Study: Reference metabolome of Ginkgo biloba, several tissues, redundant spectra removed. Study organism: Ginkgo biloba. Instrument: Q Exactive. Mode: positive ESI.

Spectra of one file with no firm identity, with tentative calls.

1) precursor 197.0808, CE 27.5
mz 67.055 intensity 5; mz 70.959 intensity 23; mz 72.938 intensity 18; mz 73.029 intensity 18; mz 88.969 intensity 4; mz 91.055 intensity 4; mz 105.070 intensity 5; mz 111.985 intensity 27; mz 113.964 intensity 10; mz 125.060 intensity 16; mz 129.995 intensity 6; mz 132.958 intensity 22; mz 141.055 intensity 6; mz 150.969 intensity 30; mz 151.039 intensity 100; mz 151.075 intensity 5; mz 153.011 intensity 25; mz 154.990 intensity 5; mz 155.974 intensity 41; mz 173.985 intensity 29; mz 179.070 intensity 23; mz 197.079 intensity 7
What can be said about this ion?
Best ion formula, uncertain: C10H13O4+. The call may need more than this one scan.

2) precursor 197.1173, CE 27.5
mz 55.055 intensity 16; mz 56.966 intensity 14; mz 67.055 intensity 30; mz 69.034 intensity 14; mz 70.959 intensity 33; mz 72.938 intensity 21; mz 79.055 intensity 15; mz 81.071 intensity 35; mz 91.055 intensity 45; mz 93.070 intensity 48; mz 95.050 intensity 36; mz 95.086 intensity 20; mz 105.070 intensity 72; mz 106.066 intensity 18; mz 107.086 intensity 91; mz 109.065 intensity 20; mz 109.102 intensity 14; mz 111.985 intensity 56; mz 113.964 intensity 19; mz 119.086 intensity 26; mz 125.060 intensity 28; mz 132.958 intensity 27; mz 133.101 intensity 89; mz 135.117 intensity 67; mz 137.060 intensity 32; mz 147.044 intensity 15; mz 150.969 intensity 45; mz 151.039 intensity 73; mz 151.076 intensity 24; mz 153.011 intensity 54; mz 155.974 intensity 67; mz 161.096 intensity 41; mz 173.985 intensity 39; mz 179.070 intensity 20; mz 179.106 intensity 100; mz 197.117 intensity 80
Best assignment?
[M+H]+ of C11H16O3; best candidate, uncertain: Loliolide, CC1(C)CC(O)CC2(C)OC(=O)C=C12.
Peak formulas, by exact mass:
  197.117 = C11H17O3+ (precursor)
  179.106 = C11H15O2+ loss of H2O
  161.096 = C11H13O+ loss of 2 H2O
  151.076 = C9H11O2+ loss of C2H6O
  137.060 = C8H9O2+ loss of C3H8O
  135.117 = C10H15+ loss of CH2O3
  133.101 = C10H13+ loss of CH2O2 + H2O
  125.060 = C7H9O2+ loss of C4H8O
  119.086 = C9H11+ loss of C2H6O3
  109.102 = C8H13+ loss of C3H4O3
  109.065 = C7H9O+ loss of C4H8O2
  107.086 = C8H11+ loss of C3H6O3
  105.070 = C8H9+ loss of C3H8O3
  95.086 = C7H11+
  95.050 = C6H7O+
  93.070 = C7H9+
  91.055 = C7H7+
  81.071 = C6H9+
  79.055 = C6H7+
  69.034 = C4H5O+
  67.055 = C5H7+
  55.055 = C4H7+
Structure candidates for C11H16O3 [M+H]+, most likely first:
  Loliolide, CC1(C)CC(O)CC2(C)OC(=O)C=C12: 0.69
  CC1C2CC(C1CO)C1C(=O)OCC21: 0.05
  not listed: 0.26

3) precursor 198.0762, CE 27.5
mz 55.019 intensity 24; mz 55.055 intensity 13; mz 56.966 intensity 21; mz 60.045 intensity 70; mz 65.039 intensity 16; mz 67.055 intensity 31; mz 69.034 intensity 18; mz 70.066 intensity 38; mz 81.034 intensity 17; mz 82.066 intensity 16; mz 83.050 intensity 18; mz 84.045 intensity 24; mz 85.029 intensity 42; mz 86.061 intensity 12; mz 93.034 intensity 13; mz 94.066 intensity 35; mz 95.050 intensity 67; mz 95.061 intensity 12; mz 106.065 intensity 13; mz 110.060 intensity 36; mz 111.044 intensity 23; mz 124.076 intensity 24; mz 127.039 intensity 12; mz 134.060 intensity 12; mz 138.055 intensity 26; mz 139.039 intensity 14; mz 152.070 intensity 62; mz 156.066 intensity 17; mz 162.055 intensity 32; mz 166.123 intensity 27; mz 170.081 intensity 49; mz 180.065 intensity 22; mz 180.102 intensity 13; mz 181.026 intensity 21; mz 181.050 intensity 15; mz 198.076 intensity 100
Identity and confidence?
Neutral losses: CO to 170.081, 2 H2O to 162.055, CH2O2 to 152.070, C2H4O2 to 138.055. Low-mass fragments fit 170.081 C8H12NO3+, 156.066 C7H10NO3+, 152.070 C8H10NO2+, 139.039 C7H7O3+, 138.055 C7H8NO2+, 127.039 C6H7O3+, 124.076 C7H10NO+, 111.044 C6H7O2+, 110.060 C6H8NO+, 106.065 C7H8N+, 95.061 C5H7N2+, 95.050 C6H7O+, 94.066 C6H8N+, 93.034 C6H5O+, 86.061 C4H8NO+, 85.029 C4H5O2+, 84.045 C4H6NO+, 83.050 C5H7O+, 82.066 C5H8N+, 81.034 C5H5O+. Commonly read as 84.045 (glutamate or glutamine fragment), though other structures fit. Formula: undetermined. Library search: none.

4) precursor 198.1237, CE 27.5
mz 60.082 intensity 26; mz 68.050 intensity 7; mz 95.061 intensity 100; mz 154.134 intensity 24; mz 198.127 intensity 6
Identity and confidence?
Likely Hercynine, C[N+](C)(C)C(Cc1cnc[nH]1)C(=O)[O-] (C9H15N3O2, [M+H]+). Likely class: Carboxylic acids and derivatives.
Peak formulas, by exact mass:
  154.134 = C8H16N3+ loss of CO2
  95.061 = C5H7N2+
  68.050 = C4H6N+
  60.082 = C3H10N+ protonated trimethylamine
Structure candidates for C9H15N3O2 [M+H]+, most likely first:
  Hercynine, C[N+](C)(C)C(Cc1cnc[nH]1)C(=O)[O-]: 0.71
  not listed: 0.29

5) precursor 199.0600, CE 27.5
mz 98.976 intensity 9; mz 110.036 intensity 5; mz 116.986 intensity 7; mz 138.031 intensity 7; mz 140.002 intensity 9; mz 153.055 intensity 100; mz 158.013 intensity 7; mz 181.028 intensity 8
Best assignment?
C9H11O5+; most likely C9H10O5 as [M+H]+. No structure assigned.
Peak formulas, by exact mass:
  153.055 = C8H9O3+ loss of CH2O2

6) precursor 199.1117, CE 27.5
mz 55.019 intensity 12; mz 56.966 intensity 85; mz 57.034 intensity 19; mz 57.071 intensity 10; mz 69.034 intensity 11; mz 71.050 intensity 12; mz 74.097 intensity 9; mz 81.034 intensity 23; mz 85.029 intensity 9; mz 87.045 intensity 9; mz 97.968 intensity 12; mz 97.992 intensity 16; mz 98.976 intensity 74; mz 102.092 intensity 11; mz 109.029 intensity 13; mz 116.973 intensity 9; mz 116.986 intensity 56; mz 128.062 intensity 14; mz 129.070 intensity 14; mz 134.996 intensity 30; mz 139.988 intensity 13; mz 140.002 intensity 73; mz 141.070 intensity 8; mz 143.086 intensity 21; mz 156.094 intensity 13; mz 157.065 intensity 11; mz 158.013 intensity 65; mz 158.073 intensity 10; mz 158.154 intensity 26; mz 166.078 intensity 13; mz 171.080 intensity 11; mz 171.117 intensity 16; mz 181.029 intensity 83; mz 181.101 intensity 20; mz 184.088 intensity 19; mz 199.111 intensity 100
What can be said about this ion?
Best ion formula, uncertain: C14H15O+. Much of the strong signal is not assigned to this ion.

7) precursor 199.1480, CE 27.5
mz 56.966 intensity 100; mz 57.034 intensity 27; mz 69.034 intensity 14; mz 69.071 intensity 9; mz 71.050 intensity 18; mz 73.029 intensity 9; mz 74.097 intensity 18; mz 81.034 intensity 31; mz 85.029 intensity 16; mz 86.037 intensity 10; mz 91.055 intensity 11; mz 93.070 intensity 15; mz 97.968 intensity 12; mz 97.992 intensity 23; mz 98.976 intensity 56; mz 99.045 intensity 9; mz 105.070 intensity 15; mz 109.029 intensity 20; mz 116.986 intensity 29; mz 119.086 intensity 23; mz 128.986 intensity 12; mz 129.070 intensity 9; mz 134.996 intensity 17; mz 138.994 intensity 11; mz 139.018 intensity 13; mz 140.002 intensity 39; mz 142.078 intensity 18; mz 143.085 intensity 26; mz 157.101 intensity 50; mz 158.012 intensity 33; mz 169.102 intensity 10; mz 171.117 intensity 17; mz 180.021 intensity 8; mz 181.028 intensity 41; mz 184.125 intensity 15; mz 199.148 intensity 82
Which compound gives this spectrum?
Best ion formula, uncertain: C15H19+. Much of the strong signal is not assigned to this ion.

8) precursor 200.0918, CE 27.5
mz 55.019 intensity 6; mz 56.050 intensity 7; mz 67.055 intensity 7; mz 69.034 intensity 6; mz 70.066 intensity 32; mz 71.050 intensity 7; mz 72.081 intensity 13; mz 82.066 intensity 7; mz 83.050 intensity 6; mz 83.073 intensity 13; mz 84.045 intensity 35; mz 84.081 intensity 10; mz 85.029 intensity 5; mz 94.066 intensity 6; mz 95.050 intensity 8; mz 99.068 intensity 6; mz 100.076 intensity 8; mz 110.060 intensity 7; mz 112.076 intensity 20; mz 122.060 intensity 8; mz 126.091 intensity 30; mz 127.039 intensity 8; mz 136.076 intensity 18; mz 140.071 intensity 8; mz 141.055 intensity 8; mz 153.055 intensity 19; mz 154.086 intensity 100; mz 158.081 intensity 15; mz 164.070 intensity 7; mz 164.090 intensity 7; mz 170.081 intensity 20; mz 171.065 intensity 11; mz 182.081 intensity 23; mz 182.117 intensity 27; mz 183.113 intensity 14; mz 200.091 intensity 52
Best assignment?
C9H14NO4+; most likely C9H13NO4 as [M+H]+. No structure assigned.
Peak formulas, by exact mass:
  200.091 = C9H14NO4+ (precursor)
  182.081 = C9H12NO3+ loss of H2O
  171.065 = C8H11O4+ loss of CH3N
  170.081 = C8H12NO3+ loss of CH2O
  164.070 = C9H10NO2+ loss of 2 H2O
  158.081 = C7H12NO3+ loss of C2H2O
  154.086 = C8H12NO2+ loss of CH2O2
  153.055 = C8H9O3+ loss of CH5NO
  141.055 = C7H9O3+ loss of C2H5NO
  140.071 = C7H10NO2+ loss of C2H4O2
  136.076 = C8H10NO+ loss of CH2O2 + H2O
  127.039 = C6H7O3+ loss of C3H7NO
  126.091 = C7H12NO+ loss of C2H2O3
  122.060 = C7H8NO+ loss of C2H6O3
  112.076 = C6H10NO+ loss of C3H4O3
  110.060 = C6H8NO+ loss of C3H6O3
  100.076 = C5H10NO+
  95.050 = C6H7O+
  94.066 = C6H8N+
  85.029 = C4H5O2+
  84.081 = C5H10N+
  84.045 = C4H6NO+
  83.050 = C5H7O+
  82.066 = C5H8N+
  72.081 = C4H10N+
  71.050 = C4H7O+
  70.066 = C4H8N+
  69.034 = C4H5O+
  67.055 = C5H7+
  56.050 = C3H6N+
  55.019 = C3H3O+

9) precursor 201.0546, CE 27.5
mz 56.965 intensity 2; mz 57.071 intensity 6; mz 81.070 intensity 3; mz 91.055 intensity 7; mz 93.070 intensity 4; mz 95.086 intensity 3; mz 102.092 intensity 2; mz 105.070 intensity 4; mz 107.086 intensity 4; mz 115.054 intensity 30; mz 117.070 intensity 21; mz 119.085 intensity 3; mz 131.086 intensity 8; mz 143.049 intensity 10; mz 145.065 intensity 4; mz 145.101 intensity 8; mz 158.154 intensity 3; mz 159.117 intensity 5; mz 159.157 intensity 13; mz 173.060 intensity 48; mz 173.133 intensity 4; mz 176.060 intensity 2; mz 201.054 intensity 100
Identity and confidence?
C12H9O3+; most likely C12H8O3 as [M+H]+. No structure assigned.
Peak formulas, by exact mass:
  201.054 = C12H9O3+ (precursor)
  173.060 = C11H9O2+ loss of CO
  145.065 = C10H9O+ loss of C2O2
  143.049 = C10H7O+ loss of C2H2O2
  117.070 = C9H9+ loss of C3O3
  115.054 = C9H7+ loss of C3H2O3

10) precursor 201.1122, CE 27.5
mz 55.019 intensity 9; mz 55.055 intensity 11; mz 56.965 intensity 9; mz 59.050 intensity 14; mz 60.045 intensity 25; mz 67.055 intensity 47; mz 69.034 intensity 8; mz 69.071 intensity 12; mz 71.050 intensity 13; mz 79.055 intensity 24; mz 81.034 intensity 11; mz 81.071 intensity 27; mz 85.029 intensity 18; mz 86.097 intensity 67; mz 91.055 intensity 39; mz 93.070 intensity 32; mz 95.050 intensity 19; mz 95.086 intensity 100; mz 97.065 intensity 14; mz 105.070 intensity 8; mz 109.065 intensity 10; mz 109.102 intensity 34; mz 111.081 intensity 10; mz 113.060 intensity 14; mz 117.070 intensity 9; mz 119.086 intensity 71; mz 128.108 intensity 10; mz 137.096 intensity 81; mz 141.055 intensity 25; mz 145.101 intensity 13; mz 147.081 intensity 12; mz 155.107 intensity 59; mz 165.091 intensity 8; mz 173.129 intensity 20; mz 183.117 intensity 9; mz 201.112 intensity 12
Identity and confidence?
Neutral losses: CH2O2 to 155.107, 3 H2O to 147.081, CH2O2 + H2O to 137.096, C5H8O4 to 69.071. Low-mass fragments fit 155.107 C9H15O2+, 141.055 C7H9O3+, 137.096 C9H13O+, 128.108 C7H14NO+, 113.060 C6H9O2+, 111.081 C7H11O+, 109.102 C8H13+, 109.065 C7H9O+, 97.065 C6H9O+, 95.086 C7H11+, 95.050 C6H7O+, 93.070 C7H9+, 85.029 C4H5O2+. Formula: undetermined. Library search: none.

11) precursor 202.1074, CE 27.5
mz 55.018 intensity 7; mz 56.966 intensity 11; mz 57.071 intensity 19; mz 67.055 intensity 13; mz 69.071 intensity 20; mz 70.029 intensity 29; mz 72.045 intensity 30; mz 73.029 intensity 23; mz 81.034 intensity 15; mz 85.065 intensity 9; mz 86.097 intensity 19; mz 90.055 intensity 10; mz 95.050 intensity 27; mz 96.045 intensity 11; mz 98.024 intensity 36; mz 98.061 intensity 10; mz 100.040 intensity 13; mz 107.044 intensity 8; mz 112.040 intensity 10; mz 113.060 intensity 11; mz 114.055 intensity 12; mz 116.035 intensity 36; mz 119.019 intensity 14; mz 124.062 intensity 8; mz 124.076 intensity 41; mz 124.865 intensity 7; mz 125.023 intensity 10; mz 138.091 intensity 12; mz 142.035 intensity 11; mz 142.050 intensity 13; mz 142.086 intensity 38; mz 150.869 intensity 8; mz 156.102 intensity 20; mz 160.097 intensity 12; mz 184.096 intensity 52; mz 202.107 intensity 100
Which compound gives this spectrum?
Likely pantothenic acid, CC(C)(CO)C(O)C(=O)NCCC(=O)O (C9H17NO5, [M+H-H2O]+). Likely class: Organooxygen compounds.
Peak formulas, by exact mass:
  202.107 = C9H16NO4+ (precursor)
  184.096 = C9H14NO3+ loss of H2O
  160.097 = C7H14NO3+ loss of C2H2O
  156.102 = C8H14NO2+ loss of CH2O2
  142.086 = C7H12NO2+ loss of C2H4O2
  142.050 = C6H8NO3+ loss of C3H8O
  138.091 = C8H12NO+ loss of CH2O2 + H2O
  125.023 = C6H5O3+ loss of C3H11NO
  124.076 = C7H10NO+ loss of C2H6O3
  116.035 = C4H6NO3+ loss of C5H10O
  114.055 = C5H8NO2+ loss of C4H8O2
  113.060 = C6H9O2+ loss of C3H7NO2
  112.040 = C5H6NO2+ loss of C4H10O2
  100.040 = C4H6NO2+
  98.061 = C5H8NO+
  98.024 = C4H4NO2+
  96.045 = C5H6NO+
  95.050 = C6H7O+
  90.055 = C3H8NO2+
  86.097 = C5H12N+
  85.065 = C5H9O+
  81.034 = C5H5O+
  73.029 = C3H5O2+
  72.045 = C3H6NO+
  70.029 = C3H4NO+
  69.071 = C5H9+
  67.055 = C5H7+
  57.071 = C4H9+
  55.018 = C3H3O+
Structure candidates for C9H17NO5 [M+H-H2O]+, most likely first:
  pantothenic acid, CC(C)(CO)C(O)C(=O)NCCC(=O)O: 0.88
  not listed: 0.12

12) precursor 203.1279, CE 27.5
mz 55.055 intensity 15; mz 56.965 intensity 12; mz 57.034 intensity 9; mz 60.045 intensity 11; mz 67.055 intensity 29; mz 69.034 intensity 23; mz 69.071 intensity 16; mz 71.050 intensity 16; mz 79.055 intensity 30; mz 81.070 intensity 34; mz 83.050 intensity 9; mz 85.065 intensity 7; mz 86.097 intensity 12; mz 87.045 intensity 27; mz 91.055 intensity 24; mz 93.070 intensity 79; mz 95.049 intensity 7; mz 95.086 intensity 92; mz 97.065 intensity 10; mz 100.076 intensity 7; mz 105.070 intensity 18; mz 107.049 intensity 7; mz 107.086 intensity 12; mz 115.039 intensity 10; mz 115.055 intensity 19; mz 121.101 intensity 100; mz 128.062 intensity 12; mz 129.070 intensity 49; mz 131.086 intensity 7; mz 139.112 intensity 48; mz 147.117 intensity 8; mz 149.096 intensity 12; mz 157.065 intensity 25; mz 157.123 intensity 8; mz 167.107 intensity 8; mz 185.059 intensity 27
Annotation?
Neutral losses: 3 H2O to 149.096, CH2O2 + H2O to 139.112. Low-mass fragments fit 157.123 C9H17O2+, 139.112 C9H15O+, 115.039 C5H7O3+, 97.065 C6H9O+, 95.086 C7H11+, 87.045 C4H7O2+, 86.097 C5H12N+, 85.065 C5H9O+, 81.070 C6H9+. Formula: undetermined. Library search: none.

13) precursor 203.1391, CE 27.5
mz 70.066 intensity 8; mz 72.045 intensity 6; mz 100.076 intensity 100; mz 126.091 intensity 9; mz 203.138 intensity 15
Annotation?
[M+H]+ of C9H18N2O3; best candidate, uncertain: N-Acetylisoputreanine, CC(=O)NCCCNCCCC(=O)O.
Peak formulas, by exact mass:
  203.138 = C9H19N2O3+ (precursor)
  126.091 = C7H12NO+ loss of C2H7NO2
  100.076 = C5H10NO+
  72.045 = C3H6NO+
  70.066 = C4H8N+
Structure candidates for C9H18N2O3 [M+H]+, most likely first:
  N-Acetylisoputreanine, CC(=O)NCCCNCCCC(=O)O: 0.65
  not listed: 0.35

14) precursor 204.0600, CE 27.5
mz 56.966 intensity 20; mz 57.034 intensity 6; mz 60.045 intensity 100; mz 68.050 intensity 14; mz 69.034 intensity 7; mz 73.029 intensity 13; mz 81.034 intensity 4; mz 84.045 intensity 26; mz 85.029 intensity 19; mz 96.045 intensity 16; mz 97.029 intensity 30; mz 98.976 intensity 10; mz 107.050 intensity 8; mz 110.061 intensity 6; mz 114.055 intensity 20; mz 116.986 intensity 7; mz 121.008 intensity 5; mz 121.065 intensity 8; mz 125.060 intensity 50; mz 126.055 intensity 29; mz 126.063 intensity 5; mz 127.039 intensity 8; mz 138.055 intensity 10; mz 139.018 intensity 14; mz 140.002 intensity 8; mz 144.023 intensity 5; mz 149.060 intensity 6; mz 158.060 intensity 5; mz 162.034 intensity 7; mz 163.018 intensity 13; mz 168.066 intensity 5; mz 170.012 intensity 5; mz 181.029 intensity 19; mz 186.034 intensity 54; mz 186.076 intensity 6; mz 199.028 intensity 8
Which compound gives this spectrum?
Low-mass fragments fit 126.055 C6H8NO2+. Formula: undetermined. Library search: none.

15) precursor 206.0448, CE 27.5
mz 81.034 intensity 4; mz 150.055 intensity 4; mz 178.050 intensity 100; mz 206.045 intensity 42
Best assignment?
[M+H]+ of C10H7NO4; best candidate, uncertain: xanthurenic acid, O=C(O)c1cc(O)c2cccc(O)c2n1.
Peak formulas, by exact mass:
  206.045 = C10H8NO4+ (precursor)
  178.050 = C9H8NO3+ loss of CO
  150.055 = C8H8NO2+ loss of C2O2
  81.034 = C5H5O+
Structure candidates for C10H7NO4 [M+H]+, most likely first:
  xanthurenic acid, O=C(O)c1cc(O)c2cccc(O)c2n1: 0.65
  not listed: 0.35
